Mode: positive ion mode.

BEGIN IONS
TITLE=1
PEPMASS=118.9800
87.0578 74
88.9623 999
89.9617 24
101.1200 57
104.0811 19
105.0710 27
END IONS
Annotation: Reads as inorganic or metal-containing ion. A better scan would help confirm this. Retention time: 8.7 min.

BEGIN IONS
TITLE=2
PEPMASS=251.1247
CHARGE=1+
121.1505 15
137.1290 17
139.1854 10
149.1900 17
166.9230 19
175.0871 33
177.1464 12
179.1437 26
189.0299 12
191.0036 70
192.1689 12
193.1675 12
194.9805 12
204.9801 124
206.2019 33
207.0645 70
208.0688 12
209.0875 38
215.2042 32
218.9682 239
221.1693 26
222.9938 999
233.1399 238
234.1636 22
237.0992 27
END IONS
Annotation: Best ion formula, uncertain: C12H20NaO4+. This ion alone may not settle the call. Some main peaks are unassigned, so the spectrum may be mixed. Retention time: 8.7 min.

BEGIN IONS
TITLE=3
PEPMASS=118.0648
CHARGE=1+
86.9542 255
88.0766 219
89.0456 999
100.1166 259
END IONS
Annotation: Best ion formula, uncertain: C8H8N+. A better scan would help confirm this. Some main peaks are unassigned, so the spectrum may be mixed. Retention time: 8.8 min.

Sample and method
Sample origin: Homo sapiens
Mass spectrometer: LTQ Orbitrap Velos (Thermo Scientific)
Preparation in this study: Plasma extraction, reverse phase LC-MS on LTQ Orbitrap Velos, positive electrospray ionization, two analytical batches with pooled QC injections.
Material: maternal plasma
Study: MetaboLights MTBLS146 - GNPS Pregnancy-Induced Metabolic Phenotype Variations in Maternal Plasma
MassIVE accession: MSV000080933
